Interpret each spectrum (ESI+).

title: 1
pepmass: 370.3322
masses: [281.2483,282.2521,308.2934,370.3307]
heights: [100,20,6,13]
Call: Likely formula C22H44NO3 ([M]+, ion C22H44NO3+). A better scan would help confirm this. It comes off at 443 s.
Possible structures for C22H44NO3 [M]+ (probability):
  0.17 CCCCCCC=CCCCCCCCC(=O)OCC[N+](C)(C)CCO (in silico)
  0.83 not listed
Peaks:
  281.2483 C18H33O2+ loss of C4H11NO
  308.2934 C20H38NO+ loss of C2H6O2
  370.3307 C22H44NO3+ (precursor)

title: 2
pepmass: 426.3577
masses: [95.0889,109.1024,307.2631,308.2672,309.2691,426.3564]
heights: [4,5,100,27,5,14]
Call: Ranked ion formulas (unconfirmed): C25H48NO4+ (91% of fragment height). Top candidate: [M+H]+ of C25H47NO4. Assuming C25H48NO4+: main product ions: 307.2631 C20H35O2+, 109.1024 C8H13+. It comes off at 449 s.

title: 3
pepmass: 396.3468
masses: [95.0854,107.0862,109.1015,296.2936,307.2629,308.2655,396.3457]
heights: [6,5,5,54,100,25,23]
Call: Likely formula C24H46NO3 ([M]+, ion C24H46NO3+). Likely class: Fatty Acyls. It comes off at 454 s.
Possible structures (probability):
  0.15 CCCCCC=CCC=CCCCCCCCC(=O)OCC[N+](C)(C)CCO as [M]+ (in silico)
  0.03 CCCCCC=CCC=CCCCCCCCC(=O)OCCN(C)CCOC as [M+H]+
  0.82 not listed
Peaks:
  95.0854 C7H11+
  107.0862 C8H11+
  109.1015 C8H13+
  296.2936 C19H38NO+
  307.2629 C20H35O2+ loss of C4H11NO
  396.3457 C24H46NO3+ (precursor)

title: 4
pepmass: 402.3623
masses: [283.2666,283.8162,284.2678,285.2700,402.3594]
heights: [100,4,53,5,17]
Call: The ion is C23H48NO4+. A better scan would help confirm this. Some main peaks are unassigned, so the spectrum may be mixed. It comes off at 460 s.

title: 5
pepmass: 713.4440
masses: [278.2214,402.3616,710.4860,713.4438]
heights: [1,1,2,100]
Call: The ion is C36H66NaO12+. Another ion of the same compound would help confirm this. It comes off at 460 s.

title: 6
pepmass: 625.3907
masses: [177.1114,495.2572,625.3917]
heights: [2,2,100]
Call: Likely formula C32H58O10 ([M+Na]+, ion C32H58NaO10+). Another ion of the same compound would help confirm this. It comes off at 468 s.
Peaks:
  177.1114 C8H17O4+
  495.2572 C24H40NaO9+
  625.3917 C32H58NaO10+ (precursor)

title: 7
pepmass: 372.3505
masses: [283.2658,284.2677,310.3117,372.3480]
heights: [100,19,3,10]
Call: Tentatively 2-hexadecanoyloxyethyl-(2-hydroxyethyl)-dimethylazanium, CCCCCCCCCCCCCCCC(=O)OCC[N+](C)(C)CCO or a related isomer (C22H46NO3, [M]+). Likely class: Organonitrogen compounds. It comes off at 469 s.
Possible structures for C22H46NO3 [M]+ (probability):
  0.63 2-hexadecanoyloxyethyl-(2-hydroxyethyl)-dimethylazanium, CCCCCCCCCCCCCCCC(=O)OCC[N+](C)(C)CCO
  0.37 not listed
Peaks:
  283.2658 C18H35O2+ loss of C4H11NO
  372.3480 C22H46NO3+ (precursor)

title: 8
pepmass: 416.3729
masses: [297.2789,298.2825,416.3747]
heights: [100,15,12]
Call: Ion formula probably C24H50NO4+. It comes off at 477 s.
Possible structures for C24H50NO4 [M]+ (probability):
  0.11 CCCCCCCCCCCCCCCCC(=O)OCC[N+](C)(CCO)CCO (in silico)
  0.89 not listed
Peaks:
  297.2789 C19H37O2+
  416.3747 C24H50NO4+ (precursor)

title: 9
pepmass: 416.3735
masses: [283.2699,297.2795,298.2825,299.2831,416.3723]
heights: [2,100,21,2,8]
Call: Ion formula probably C24H50NO4+. It comes off at 481 s.
Possible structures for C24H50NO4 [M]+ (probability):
  0.11 CCCCCCCCCCCCCCCCC(=O)OCC[N+](C)(CCO)CCO (in silico)
  0.89 not listed
Peaks:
  297.2795 C19H37O2+
  416.3723 C24H50NO4+ (precursor)

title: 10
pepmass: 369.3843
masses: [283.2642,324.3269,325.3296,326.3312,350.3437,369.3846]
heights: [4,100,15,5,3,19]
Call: Likely Stearamidopropyl dimethylamine, CCCCCCCCCCCCCCCCCC(=O)NCCCN(C)C or a close isomer (C23H48N2O, [M+H]+). Likely class: Fatty Acyls. It comes off at 486 s.
Possible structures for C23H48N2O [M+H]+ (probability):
  0.80 Stearamidopropyl dimethylamine, CCCCCCCCCCCCCCCCCC(=O)NCCCN(C)C
  0.20 not listed
Peaks:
  324.3269 C21H42NO+ loss of C2H7N
  369.3846 C23H49N2O+ (precursor)

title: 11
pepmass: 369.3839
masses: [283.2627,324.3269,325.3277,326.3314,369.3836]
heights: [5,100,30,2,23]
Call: Likely Stearamidopropyl dimethylamine, CCCCCCCCCCCCCCCCCC(=O)NCCCN(C)C or a close isomer (C23H48N2O, [M+H]+). Likely class: Fatty Acyls. It comes off at 488 s.
Possible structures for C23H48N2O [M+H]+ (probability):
  0.80 Stearamidopropyl dimethylamine, CCCCCCCCCCCCCCCCCC(=O)NCCCN(C)C
  0.20 not listed
Peaks:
  324.3269 C21H42NO+ loss of C2H7N
  369.3836 C23H49N2O+ (precursor)

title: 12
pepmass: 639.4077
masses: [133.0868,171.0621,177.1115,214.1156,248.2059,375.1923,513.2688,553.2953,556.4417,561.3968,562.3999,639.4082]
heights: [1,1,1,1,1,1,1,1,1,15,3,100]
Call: Ion formula probably C33H60NaO10+. Another ion of the same compound would help confirm this. It comes off at 492 s.

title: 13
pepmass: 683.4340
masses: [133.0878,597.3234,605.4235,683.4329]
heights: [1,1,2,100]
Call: Ion formula probably C37H63O11+. A better scan would help confirm this. It comes off at 492 s.

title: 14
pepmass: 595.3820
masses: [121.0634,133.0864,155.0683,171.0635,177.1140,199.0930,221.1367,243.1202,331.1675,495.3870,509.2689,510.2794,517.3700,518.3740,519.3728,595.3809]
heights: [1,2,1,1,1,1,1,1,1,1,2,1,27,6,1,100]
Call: Ion formula probably C31H56NaO9+. Another ion of the same compound would help confirm this. It comes off at 492 s.

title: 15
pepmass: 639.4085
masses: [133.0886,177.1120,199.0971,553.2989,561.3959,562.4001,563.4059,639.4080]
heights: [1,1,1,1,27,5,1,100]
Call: Ion formula probably C33H60NaO10+. Another ion of the same compound would help confirm this. It comes off at 493 s.

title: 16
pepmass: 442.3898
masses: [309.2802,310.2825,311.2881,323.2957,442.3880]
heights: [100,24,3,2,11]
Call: Ion formula probably C26H52NO4+. Another ion of the same compound would help confirm this. It comes off at 494 s.
Peaks:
  309.2802 C20H37O2+
  442.3880 C26H52NO4+ (precursor)

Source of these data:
Study organism: Homo sapiens
MS platform: maXis
Preparation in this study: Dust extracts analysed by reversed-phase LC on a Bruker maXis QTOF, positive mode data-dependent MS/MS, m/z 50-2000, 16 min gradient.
Health: no asthma
Material: child mattress dust
Study: Mattress Dust
